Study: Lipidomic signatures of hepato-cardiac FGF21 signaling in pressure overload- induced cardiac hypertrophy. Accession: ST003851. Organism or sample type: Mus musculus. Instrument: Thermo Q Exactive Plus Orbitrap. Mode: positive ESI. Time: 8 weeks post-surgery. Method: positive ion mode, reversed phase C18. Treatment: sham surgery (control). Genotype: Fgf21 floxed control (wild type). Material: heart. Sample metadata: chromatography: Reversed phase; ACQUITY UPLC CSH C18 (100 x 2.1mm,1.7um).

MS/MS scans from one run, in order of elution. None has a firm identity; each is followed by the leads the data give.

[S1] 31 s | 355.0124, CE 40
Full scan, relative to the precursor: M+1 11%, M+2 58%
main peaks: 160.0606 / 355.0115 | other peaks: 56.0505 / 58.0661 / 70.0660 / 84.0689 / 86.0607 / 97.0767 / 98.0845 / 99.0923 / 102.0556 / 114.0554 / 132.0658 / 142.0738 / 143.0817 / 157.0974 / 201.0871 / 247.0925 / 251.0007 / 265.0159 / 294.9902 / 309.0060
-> Small ions: 143.0817 C6H11N2O2+, 132.0658 C5H10NO3+, 114.0554 C5H8NO2+, 102.0556 C4H8NO2+, 99.0923 C5H11N2+, 97.0767 C5H9N2+, 86.0607 C4H8NO+, 70.0660 C4H8N+, 58.0661 C3H8N+, 56.0505 C3H6N+.

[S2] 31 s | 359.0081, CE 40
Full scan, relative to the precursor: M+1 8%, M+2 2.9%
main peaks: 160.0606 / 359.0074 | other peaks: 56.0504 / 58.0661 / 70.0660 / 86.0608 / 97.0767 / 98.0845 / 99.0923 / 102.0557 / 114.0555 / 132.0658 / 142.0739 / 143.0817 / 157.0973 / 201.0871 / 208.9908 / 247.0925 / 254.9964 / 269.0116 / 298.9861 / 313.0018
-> Small ions: 143.0817 C6H11N2O2+, 132.0658 C5H10NO3+, 114.0555 C5H8NO2+, 102.0557 C4H8NO2+, 99.0923 C5H11N2+, 97.0767 C5H9N2+, 86.0608 C4H8NO+, 70.0660 C4H8N+, 58.0661 C3H8N+, 56.0504 C3H6N+.

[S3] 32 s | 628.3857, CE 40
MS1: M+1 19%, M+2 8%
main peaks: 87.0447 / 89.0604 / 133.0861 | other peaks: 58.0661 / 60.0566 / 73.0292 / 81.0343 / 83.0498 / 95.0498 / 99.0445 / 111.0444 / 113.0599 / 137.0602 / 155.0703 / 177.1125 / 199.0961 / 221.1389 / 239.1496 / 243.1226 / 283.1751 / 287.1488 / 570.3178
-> Small ions: 95.0498 C6H7O+, 89.0604 C4H9O2+, 87.0447 C4H7O2+, 83.0498 C5H7O+, 73.0292 C3H5O2+.

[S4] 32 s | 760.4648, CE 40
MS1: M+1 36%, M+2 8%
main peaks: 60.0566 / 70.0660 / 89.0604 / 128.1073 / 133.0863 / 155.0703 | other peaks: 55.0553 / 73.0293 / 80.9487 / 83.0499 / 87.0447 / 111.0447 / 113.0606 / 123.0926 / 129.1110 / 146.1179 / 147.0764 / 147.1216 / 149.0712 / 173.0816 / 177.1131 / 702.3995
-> Small ions: 147.0764 C5H11N2O3+, 123.0926 C7H11N2+, 113.0606 C6H9O2+, 111.0447 C6H7O2+, 89.0604 C4H9O2+, 87.0447 C4H7O2+, 83.0499 C5H7O+, 73.0293 C3H5O2+, 70.0660 C4H8N+, 55.0553 C4H7+.

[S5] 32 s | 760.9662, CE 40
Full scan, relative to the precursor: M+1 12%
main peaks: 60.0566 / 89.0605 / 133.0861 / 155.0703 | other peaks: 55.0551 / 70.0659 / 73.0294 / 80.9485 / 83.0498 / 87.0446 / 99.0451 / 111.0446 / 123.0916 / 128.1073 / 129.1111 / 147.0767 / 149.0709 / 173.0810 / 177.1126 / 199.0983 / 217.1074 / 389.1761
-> Small ions: 147.0767 C5H11N2O3+, 89.0605 C4H9O2+, 87.0446 C4H7O2+, 83.0498 C5H7O+, 73.0294 C3H5O2+, 55.0551 C4H7+.

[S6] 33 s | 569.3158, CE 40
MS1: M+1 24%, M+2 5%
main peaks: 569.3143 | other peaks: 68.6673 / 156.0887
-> The ion is C24H50NaO13+. Another ion of the same compound would help confirm this.

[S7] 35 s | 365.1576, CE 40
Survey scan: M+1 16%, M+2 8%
main peaks: 91.0549 [C7H7+] / 365.1570 [C14H30KO8+ (precursor)] | other peaks: 55.0552 [C4H7+] / 58.0661 / 59.0694 / 80.9487 / 82.9454 / 92.0583 / 136.0378 / 187.9892 / 191.0267 [C12H8K+] / 215.1281 [C11H19O4+] / 255.2487 / 257.2680 / 273.2621
-> [M+K]+ of C14H30O8; probably heptaethylene glycol, OCCOCCOCCOCCOCCOCCOCCO or a near isomer. Another ion of the same compound would help confirm this. Confidence 0.79.

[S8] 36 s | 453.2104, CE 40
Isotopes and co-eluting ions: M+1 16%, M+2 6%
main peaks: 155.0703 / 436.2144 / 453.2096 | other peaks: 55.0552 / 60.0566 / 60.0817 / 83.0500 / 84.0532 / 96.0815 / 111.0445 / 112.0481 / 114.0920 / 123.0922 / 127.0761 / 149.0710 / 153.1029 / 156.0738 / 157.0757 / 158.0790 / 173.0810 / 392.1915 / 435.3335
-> The ion is C18H38KO10+. Another ion of the same compound would help confirm this.

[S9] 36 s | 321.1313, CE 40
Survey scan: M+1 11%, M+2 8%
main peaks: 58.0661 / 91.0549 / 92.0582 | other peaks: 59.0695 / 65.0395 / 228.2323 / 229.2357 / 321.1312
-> The ion is C12H26KO7+. Another ion of the same compound would help confirm this.

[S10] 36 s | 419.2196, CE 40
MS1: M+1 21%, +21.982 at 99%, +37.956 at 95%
main peaks: 123.0920 [C7H11N2+] | other peaks: 106.0657 [C7H8N+] / 108.0687 [C6H8N2+•] / 134.0477 / 149.0711 [C8H9N2O+] / 271.1553 / 297.1346 [C16H17N4O2+] / 419.2170 [C23H27N6O2+ (precursor)]
-> [M+H]+ of C23H26N6O2; a weak lead is Cc1ccc(NC(=O)NC(C)c2ccccn2)cc1NC(=O)NC(C)c1ccccn1 or something close to it. Class: Benzene and substituted derivatives. Confidence 0.51.

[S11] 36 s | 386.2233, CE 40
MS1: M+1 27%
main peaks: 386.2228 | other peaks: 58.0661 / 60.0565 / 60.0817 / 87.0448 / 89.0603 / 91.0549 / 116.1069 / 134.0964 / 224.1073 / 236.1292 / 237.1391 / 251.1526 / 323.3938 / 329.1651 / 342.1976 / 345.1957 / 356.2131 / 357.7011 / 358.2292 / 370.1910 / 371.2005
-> Neutral losses: CO to 358.2292, CH2O to 356.2131. Small ions: 91.0549 C7H7+, 89.0603 C4H9O2+, 87.0448 C4H7O2+, 60.0817 C3H10N+, 58.0661 C3H8N+.

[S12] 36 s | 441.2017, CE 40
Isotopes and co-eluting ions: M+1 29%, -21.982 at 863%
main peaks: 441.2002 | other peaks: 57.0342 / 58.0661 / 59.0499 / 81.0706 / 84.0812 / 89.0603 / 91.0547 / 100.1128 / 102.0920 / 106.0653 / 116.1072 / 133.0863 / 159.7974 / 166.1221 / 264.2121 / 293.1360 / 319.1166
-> Small ions: 106.0653 C7H8N+, 102.0920 C5H12NO+, 100.1128 C6H14N+, 91.0547 C7H7+, 89.0603 C4H9O2+, 84.0812 C5H10N+, 81.0706 C6H9+, 59.0499 C3H7O+, 58.0661 C3H8N+, 57.0342 C3H5O+.

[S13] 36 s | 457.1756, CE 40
main peaks: 149.0710 [C8H9N2O+] / 359.3502 / 399.1653 | other peaks: 55.0552 [C4H7+] / 58.0661 [C3H8N+] / 59.0501 [C3H7O+] / 61.0885 / 69.0346 [C4H5O+] / 79.0552 [C6H7+] / 91.0550 [C7H7+] / 106.0659 [C7H8N+] / 123.0926 [C7H11N2+] / 125.0967 [C8H13O+] / 133.0664 [C9H9O+] / 134.0477 [C5H4N5+] / 155.0706 [C4H12KN4+] / 167.0819 [C8H11N2O2+] / 175.0511 [C9H7N2O2+] / 207.1133 [C11H15N2O2+] / 219.8117 / 227.1282 / 233.0933 [C8H14KN6+]
-> [M+K]+ of C23H26N6O2; a weak lead is Cc1ccc(NC(=O)NC(C)c2ccccn2)cc1NC(=O)NC(C)c1ccccn1 or something close to it. Another ion of the same compound would help confirm this. Confidence 0.50. The spectrum may be mixed.

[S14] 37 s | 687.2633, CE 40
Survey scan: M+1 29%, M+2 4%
main peaks: 687.2627 [C30H48KO15+ (precursor)] | other peaks: 96.9758 / 134.8197 / 202.0126 [C7H6O7+•] / 237.0915 [C16H13O2+]
-> C30H48KO15+; most likely C30H48O15 as [M+K]+. No structure assigned. Another ion of the same compound would help confirm this. Confidence 0.89.

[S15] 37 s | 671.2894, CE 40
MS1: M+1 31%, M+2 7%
main peaks: 671.2886 [C30H48NaO15+ (precursor)] | other peaks: 83.0500 [C5H7O+] / 166.1928 / 344.7328 / 525.1872 [C21H33O15+]
-> C30H48NaO15+; most likely C30H48O15 as [M+Na]+. No structure assigned. Another ion of the same compound would help confirm this. Confidence 0.89.

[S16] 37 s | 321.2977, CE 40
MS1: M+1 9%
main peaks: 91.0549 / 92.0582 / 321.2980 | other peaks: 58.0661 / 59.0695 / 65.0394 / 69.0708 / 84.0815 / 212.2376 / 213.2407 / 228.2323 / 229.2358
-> Small ions: 91.0549 C7H7+, 58.0661 C3H8N+.

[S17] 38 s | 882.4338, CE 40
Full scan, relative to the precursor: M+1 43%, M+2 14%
main peaks: 83.0499 [C5H7O+] / 111.0445 [C6H7O2+] / 155.0703 [C8H11O3+] / 865.4037 | other peaks: 69.0342 / 73.0290 / 89.0240 / 99.0447 [C5H7O2+] / 101.0602 [C5H9O2+] / 113.0601 [C6H9O2+] / 127.0754 [C7H11O2+] / 129.0546 / 137.0598 / 173.0810 [C8H13O4+] / 217.1072 [C10H17O5+] / 389.1810 [C18H29O9+] / 433.2050 [C27H29O5+] / 821.3725
-> C40H68NO20+; most likely C40H64O20 as [M+NH4]+. No structure assigned. Confidence 0.90.

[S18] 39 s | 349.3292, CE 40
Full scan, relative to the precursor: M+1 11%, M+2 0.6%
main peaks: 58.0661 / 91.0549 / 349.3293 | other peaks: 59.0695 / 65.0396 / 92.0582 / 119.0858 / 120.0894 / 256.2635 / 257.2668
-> Ion formula probably C23H42NO+. What was isolated is the M+1 isotope of that ion. Confidence 0.87.

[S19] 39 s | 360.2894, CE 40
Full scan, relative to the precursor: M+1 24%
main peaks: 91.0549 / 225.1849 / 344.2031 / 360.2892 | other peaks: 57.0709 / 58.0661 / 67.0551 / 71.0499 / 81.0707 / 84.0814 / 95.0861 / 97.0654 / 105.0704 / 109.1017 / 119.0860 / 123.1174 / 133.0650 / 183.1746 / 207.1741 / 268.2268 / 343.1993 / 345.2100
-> Small ions: 119.0860 C9H11+, 109.1017 C8H13+, 105.0704 C8H9+, 97.0654 C6H9O+, 95.0861 C7H11+, 91.0549 C7H7+, 84.0814 C5H10N+, 81.0707 C6H9+, 71.0499 C4H7O+, 67.0551 C5H7+, 58.0661 C3H8N+, 57.0709 C4H9+.

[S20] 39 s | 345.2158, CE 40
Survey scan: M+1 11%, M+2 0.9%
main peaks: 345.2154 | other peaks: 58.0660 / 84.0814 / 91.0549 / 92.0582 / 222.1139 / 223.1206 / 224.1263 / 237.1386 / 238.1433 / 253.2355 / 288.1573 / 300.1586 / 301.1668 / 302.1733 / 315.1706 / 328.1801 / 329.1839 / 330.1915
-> Small ions: 91.0549 C7H7+, 58.0660 C3H8N+.

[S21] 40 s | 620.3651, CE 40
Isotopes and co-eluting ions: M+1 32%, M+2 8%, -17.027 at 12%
main peaks: 55.0552 [C4H7+] / 83.0863 [C6H11+] / 97.1017 [C7H13+] / 125.0963 [C8H13O+] / 189.1122 [C9H17O4+] / 227.1277 / 397.2216 / 415.2322 / 567.3176 [C30H47O10+ (2 H2O + NH3 lost)] / 585.3271 [C30H49O11+ (H2O + NH3 lost)] | other peaks: 67.0552 [C5H7+] / 69.0706 [C5H9+] / 79.0550 [C6H7+] / 81.0706 [C6H9+] / 83.0497 [C5H7O+] / 107.0859 [C8H11+] / 135.0808 / 153.0912 [C9H13O2+] / 171.1021 [C9H15O3+] / 245.1384 [C12H21O5+] / 379.2088 / 549.3065 [C30H45O9+ (H9NO3 lost)]
-> The ion is C30H54NO12+. Confidence 0.99.

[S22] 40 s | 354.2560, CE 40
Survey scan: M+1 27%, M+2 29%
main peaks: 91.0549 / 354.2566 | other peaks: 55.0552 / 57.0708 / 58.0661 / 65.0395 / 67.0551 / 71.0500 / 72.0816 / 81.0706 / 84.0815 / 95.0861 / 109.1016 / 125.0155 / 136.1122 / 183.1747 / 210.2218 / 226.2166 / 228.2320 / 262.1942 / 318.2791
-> Small ions: 91.0549 C7H7+, 58.0661 C3H8N+. Formula candidates: C21H37ClNO+ (97% of fragment height).
